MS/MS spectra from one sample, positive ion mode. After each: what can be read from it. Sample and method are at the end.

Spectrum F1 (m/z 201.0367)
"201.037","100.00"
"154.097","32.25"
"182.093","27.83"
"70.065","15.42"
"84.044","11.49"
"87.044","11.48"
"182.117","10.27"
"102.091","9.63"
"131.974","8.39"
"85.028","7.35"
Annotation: Low-mass fragments fit 87.044 C4H7O2+, 85.028 C4H5O2+. No confident formula. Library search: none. RT 0.3 min.

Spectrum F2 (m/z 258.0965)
"126.055","100.00" <C6H8NO2+ loss of C5H8O4>
"112.050","45.19"
"84.044","24.44" <C4H6NO+ loss of C7H10O5>
"108.044","15.32" <C6H6NO+ loss of C5H10O5>
"73.029","14.84" <C3H5O2+ loss of C8H11NO4>
"130.050","11.62" <C5H8NO3+ loss of C6H8O3>
"70.065","8.86" <C4H8N+ loss of C7H8O6>
"258.096","8.65" <C11H16NO6+ (precursor)>
"81.034","8.56" <C5H5O+ loss of C6H11NO5>
"240.086","7.76" <C11H14NO5+ loss of H2O>
Annotation: Best ion formula, uncertain: C11H16NO6+. (p = 0.60). RT 0.4 min.
Candidates for C11H15NO6 [M+H]+, with the chance of each: Cc1c(O)c(=O)ccn1C1OC(CO)C(O)C1O, p=0.20 | O=C(O)C1=CN(C2OC(CO)C(O)C2O)CC=C1, p=0.17 | O=C(O)C1=CC=CN(C2OC(CO)C(O)C2O)C1, p=0.05 | other, p=0.58

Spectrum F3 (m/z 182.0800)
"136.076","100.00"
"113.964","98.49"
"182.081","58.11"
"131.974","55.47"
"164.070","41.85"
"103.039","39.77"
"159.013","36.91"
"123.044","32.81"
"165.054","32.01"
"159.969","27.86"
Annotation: Neutral losses: NH3 to 165.054, H2O to 164.070, CH2O2 to 136.076. Low-mass fragments fit 136.076 C8H10NO+, 123.044 C7H7O2+, 103.039 C4H7O3+. Commonly read as 136.076 (tyrosine immonium), though other structures fit. No confident formula. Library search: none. RT 0.4 min.

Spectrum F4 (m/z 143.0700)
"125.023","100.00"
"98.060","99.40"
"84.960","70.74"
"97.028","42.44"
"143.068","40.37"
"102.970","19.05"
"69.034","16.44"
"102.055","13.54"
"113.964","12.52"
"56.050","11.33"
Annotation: Best ion formula, uncertain: C7H11O3+. This ion alone may not settle the call. Some main peaks are unassigned, so the spectrum may be mixed. RT 0.4 min.

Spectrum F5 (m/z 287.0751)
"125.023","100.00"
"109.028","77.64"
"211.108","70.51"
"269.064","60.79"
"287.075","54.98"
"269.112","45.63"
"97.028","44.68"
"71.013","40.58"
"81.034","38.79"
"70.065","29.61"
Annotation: Neutral losses: H2O to 269.064, C6H10O5 to 125.023. Low-mass fragments fit 125.023 C6H5O3+, 109.028 C6H5O2+, 97.028 C5H5O2+, 81.034 C5H5O+, 71.013 C3H3O2+, 70.065 C4H8N+. Commonly read as 70.065 (proline immonium), though other structures fit. No confident formula. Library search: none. RT 0.4 min.

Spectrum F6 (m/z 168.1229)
"89.060","100.00" <C4H9O2+ (piece *CCOCCO)>
"151.096","39.48" <C6H15O4+ loss of NH3>
"84.960","14.89"
"144.997","14.18"
"133.086","9.33" <C6H13O3+ loss of H2O + NH3>
"130.982","8.22"
"150.091","5.86"
"107.070","5.41" <C4H11O3+ (piece *OCCOCCO)>
"102.970","4.87"
"150.055","3.74"
Annotation: [M+NH4]+ of C6H14O4, probably Triethylene glycol, OCCOCCOCCO. Likely class: Organooxygen compounds. (p = 0.79). RT 0.4 min.
Candidates for C6H14O4 [M+NH4]+, with the chance of each: Triethylene glycol, OCCOCCOCCO, p=0.79 | other, p=0.21

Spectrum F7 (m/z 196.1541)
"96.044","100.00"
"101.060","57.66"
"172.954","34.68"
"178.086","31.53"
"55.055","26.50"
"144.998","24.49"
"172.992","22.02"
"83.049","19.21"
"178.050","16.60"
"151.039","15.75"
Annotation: Best ion formula, uncertain: C8H22NO4+. This ion alone may not settle the call. RT 0.4 min.

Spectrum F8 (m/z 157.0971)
"115.086","100.00" <C5H11N2O+ loss of C2H2O>
"70.065","17.15" <C4H8N+ loss of C3H5NO2>
"125.002","14.81"
"157.097","7.73" <C7H13N2O2+ (precursor)>
"97.008","5.40"
"106.992","5.30"
"139.086","4.63" <C7H11N2O+ loss of H2O>
"116.090","3.29"
"124.039","3.23"
"140.107","2.98"
Annotation: Ion C7H13N2O2+, likely [M+H]+ of C7H12N2O2; structure open. (p = 0.89). RT 0.4 min.

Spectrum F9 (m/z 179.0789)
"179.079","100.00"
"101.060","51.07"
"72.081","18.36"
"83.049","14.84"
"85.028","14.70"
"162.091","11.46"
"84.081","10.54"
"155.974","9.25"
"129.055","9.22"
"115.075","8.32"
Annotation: Low-mass fragments fit 115.075 C6H11O2+, 101.060 C5H9O2+, 85.028 C4H5O2+, 84.081 C5H10N+, 83.049 C5H7O+, 72.081 C4H10N+. Commonly read as 84.081 (lysine or pipecolate immonium), though other structures fit. No confident formula. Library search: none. RT 0.4 min.

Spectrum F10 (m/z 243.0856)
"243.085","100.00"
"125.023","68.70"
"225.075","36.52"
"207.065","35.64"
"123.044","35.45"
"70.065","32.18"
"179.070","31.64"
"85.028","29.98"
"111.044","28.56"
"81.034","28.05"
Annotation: Neutral losses: H2O to 225.075, 2 H2O to 207.065, CH2O2 + H2O to 179.070, C5H8O4 to 111.044. Low-mass fragments fit 125.023 C6H5O3+, 123.044 C7H7O2+, 111.044 C6H7O2+, 85.028 C4H5O2+, 81.034 C5H5O+, 70.065 C4H8N+. Commonly read as 70.065 (proline immonium), though other structures fit. No confident formula. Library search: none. RT 0.4 min.

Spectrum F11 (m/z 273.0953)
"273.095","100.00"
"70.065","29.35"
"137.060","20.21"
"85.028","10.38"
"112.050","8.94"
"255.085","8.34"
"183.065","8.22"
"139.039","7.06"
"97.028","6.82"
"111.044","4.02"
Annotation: Neutral losses: H2O to 255.085, C6H10O5 to 111.044. Low-mass fragments fit 139.039 C7H7O3+, 112.050 C4H6N3O+, 111.044 C6H7O2+, 97.028 C5H5O2+, 85.028 C4H5O2+, 70.065 C4H8N+. Commonly read as 70.065 (proline immonium), though other structures fit. Tentative formulas, best first: C11H14N4NaO3+ (93% of fragment height). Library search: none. RT 0.4 min.

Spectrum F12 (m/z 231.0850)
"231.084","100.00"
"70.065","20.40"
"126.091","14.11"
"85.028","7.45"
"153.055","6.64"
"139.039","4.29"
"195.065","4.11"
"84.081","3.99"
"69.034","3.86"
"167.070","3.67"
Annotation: Neutral losses: 2 H2O to 195.065, C6H10O4 to 85.028. Low-mass fragments fit 167.070 C9H11O3+, 153.055 C8H9O3+, 139.039 C7H7O3+, 126.091 C7H12NO+, 85.028 C4H5O2+, 84.081 C5H10N+, 70.065 C4H8N+, 69.034 C4H5O+. Commonly read as 84.081 (lysine or pipecolate immonium), 70.065 (proline immonium), though other structures fit. Tentative formulas, best first: C9H12N4NaO2+ (78% of fragment height). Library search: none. RT 0.5 min.

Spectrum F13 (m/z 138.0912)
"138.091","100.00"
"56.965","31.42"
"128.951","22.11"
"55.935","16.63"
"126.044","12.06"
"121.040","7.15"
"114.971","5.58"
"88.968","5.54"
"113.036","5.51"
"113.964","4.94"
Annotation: Ion formula C8H12NO+; adduct and structure open. A better scan would help confirm this. RT 0.5 min.

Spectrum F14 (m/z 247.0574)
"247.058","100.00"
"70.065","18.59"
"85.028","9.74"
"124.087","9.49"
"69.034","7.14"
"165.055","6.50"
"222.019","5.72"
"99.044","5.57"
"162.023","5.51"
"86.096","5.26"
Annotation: Low-mass fragments fit 124.087 C6H10N3+, 99.044 C5H7O2+, 86.096 C5H12N+, 85.028 C4H5O2+, 69.034 C4H5O+. Commonly read as 86.096 (leucine or isoleucine immonium), though other structures fit. No confident formula. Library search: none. RT 0.5 min.

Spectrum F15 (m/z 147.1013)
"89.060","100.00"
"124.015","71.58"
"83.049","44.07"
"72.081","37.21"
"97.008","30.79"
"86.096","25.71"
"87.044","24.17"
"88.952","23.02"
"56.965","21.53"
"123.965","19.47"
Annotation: Low-mass fragments fit 89.060 C4H9O2+, 87.044 C4H7O2+, 86.096 C5H12N+, 72.081 C4H10N+. Commonly read as 89.060 (polyethylene glycol unit), 86.096 (leucine or isoleucine immonium), though other structures fit. No confident formula. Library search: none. RT 0.5 min.

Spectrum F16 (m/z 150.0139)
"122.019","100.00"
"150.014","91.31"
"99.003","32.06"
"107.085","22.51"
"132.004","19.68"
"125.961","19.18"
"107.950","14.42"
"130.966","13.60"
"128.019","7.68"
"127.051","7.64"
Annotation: Neutral losses: H2O to 132.004, CO to 122.019. No confident formula. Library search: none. RT 0.9 min.

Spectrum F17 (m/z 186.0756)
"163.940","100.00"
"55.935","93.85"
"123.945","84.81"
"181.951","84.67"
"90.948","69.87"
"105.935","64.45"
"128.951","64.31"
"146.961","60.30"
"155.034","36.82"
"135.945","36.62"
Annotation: Likely inorganic or metal-containing ion. (p = 0.80). RT 1.0 min.

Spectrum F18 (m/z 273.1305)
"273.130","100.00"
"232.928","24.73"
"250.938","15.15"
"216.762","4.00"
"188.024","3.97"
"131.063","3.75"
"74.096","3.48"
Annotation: Likely inorganic or metal-containing ion. A better scan would help confirm this. (p = 0.78). RT 1.2 min.

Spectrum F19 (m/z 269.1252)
"210.052","100.00" <C11H9NNaO2+ loss of C3H9N>
"182.057","77.44" <C10H9NNaO+ loss of C4H9NO>
"101.060","51.61" <C5H9O2+ loss of C9H9N2Na>
"269.125","28.30" <C14H18N2NaO2+ (precursor)>
"145.086","9.39"
"70.065","4.08" <C4H8N+ loss of C10H10NNaO2>
"102.063","2.72"
"267.239","2.54"
"102.990","2.48"
Annotation: Tentatively Hypaphorine, C[N+](C)(C)C(Cc1c[nH]c2ccccc12)C(=O)O (C14H18N2O2, [M+Na]+). A better scan would help confirm this. (p = 0.52). RT 1.2 min.
Candidates, with the chance of each: Hypaphorine, C[N+](C)(C)C(Cc1c[nH]c2ccccc12)C(=O)O as [M+Na]+, p=0.52 | 3-(1H-indol-3-yl)-2-(propylamino)propanoic acid, CCCNC(Cc1c[nH]c2ccccc12)C(=O)O as [M+Na]+, p=0.19 | 3-(1H-indol-3-yl)-2-(propan-2-ylamino)propanoic acid, CC(C)NC(Cc1c[nH]c2ccccc12)C(=O)O as [M+Na]+, p=0.03 | other, p=0.26

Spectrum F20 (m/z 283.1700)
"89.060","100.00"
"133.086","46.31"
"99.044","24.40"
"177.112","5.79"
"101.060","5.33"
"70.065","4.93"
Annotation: Low-mass fragments fit 133.086 C6H13O3+, 101.060 C5H9O2+, 99.044 C5H7O2+, 89.060 C4H9O2+. Commonly read as 133.086 (polyethylene glycol unit), 89.060 (polyethylene glycol unit), though other structures fit. No confident formula. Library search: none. RT 1.3 min.

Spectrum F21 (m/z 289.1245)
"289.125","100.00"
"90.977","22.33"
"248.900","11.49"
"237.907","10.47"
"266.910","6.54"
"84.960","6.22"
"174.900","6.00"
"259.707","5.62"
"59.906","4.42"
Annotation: Likely inorganic or metal-containing ion. (p = 0.80). RT 1.3 min.

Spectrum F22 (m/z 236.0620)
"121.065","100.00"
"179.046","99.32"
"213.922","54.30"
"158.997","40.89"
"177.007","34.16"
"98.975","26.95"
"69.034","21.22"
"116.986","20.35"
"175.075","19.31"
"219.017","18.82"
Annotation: No confident formula. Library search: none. RT 1.7 min.

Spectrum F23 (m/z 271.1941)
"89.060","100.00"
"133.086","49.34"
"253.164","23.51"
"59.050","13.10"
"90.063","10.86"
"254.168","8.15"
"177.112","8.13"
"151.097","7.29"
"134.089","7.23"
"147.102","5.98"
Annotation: Low-mass fragments fit 59.050 C3H7O+. No confident formula. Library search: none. RT 1.7 min.

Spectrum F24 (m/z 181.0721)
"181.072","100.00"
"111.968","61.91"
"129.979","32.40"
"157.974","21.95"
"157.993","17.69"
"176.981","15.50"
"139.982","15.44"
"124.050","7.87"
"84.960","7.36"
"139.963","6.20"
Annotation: Best ion formula, uncertain: C7H9N4O2+. Some main peaks are unassigned, so the spectrum may be mixed. RT 1.9 min.

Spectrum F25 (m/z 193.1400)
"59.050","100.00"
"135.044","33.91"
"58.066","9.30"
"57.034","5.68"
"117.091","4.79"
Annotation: No confident formula. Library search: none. RT 1.9 min.

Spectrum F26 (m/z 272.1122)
"150.055","100.00" <C8H8NO2+ loss of C4H10O4>
"218.082","78.56" <C12H12NO3+ loss of 3 H2O>
"272.112","76.86" <C12H18NO6+ (precursor)>
"132.045","75.93" <C8H6NO+ loss of C4H12O5>
"192.911","36.72"
"254.103","34.99" <C12H16NO5+ loss of H2O>
"120.044","27.56" <C7H6NO+ loss of C5H12O5>
"84.960","15.08"
"99.044","13.44" <C5H7O2+ loss of C7H11NO4>
"172.076","12.72" <C11H10NO+ loss of CH8O5>
Annotation: Tentatively O=C(O)c1ccccc1NCC(O)C(O)C(O)CO (C12H17NO6, [M+H]+). Likely class: Benzene and substituted derivatives. (p = 0.66). RT 1.9 min.
Candidates for C12H17NO6 [M+H]+, with the chance of each: O=C(O)c1ccccc1NCC(O)C(O)C(O)CO, p=0.66 | other, p=0.34

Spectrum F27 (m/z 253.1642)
"59.050","100.00" <C3H7O+ loss of C8H18O5>
"89.060","93.46" <C4H9O2+ loss of C7H16O4>
"103.075","90.28" <C5H11O2+ (piece *CCOCCOC)>
"134.045","56.54"
"91.054","53.76" <C7H7+ loss of C4H18O6>
"133.086","31.81" <C6H13O3+ loss of C5H12O3>
"88.039","23.43"
"147.101","18.98" <C7H15O3+ (piece *CCOCCOCCOC)>
"116.035","16.59"
"92.057","14.79"
Annotation: [M+H]+ of C11H24O6, probably 2,5,8,11,14-Pentaoxahexadecan-16-ol, COCCOCCOCCOCCOCCO. Likely class: Organooxygen compounds. (p = 0.88). RT 2.0 min.
Candidates for C11H24O6 [M+H]+, with the chance of each: 2,5,8,11,14-Pentaoxahexadecan-16-ol, COCCOCCOCCOCCOCCO, p=0.88 | other, p=0.12

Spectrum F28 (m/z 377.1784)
"377.178","100.00" <C16H26N4NaO5+ (precursor)>
"70.065","11.89" <C4H8N+>
"245.136","3.44"
"70.328","1.55"
"101.622","1.43"
"66.120","1.38"
"53.194","1.28"
"60.414","1.20"
"54.554","1.14"
Annotation: Best ion formula, uncertain: C16H26N4NaO5+. This ion alone may not settle the call. (p = 0.83). RT 2.1 min.

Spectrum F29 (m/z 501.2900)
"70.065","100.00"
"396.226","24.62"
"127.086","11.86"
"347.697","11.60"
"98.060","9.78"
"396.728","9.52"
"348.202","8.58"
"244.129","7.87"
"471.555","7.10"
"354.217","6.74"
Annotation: Low-mass fragments fit 127.086 C6H11N2O+, 98.060 C5H8NO+, 70.065 C4H8N+. Commonly read as 70.065 (proline immonium), though other structures fit. No confident formula. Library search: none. RT 2.1 min.

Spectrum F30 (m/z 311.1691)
"99.044","100.00" <C5H7O2+>
"73.029","14.38" <C3H5O2+>
"117.055","11.44" <C5H9O3+ loss of C8H18O5>
"89.060","7.39" <C4H9O2+>
"101.060","7.32" <C5H9O2+>
"95.049","6.09" <C6H7O+>
"55.018","3.05"
"288.928","2.73"
"123.045","2.25"
"70.065","2.07"
Annotation: Ion C13H27O8+, likely [M+H]+ of C13H26O8; structure open. (p = 0.85). RT 2.1 min.
Candidates for C13H26O8 [M+H]+, with the chance of each: O=C(O)CCOCCOCCOCCOCCOCCO, p=0.18 | O=C(CCOCCOCCOCCOCCO)OCCO (in silico), p=0.08 | O=C(CCOCCOCCOCCO)OCCOCCO (in silico), p=0.03 | other, p=0.71

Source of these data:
Sample origin: Homo sapiens
MS platform: Q Exactive
Time: 16:00 h
Extract: 80% methanol
Material: saliva
Title: SEED - Saliva Dataset
Accession: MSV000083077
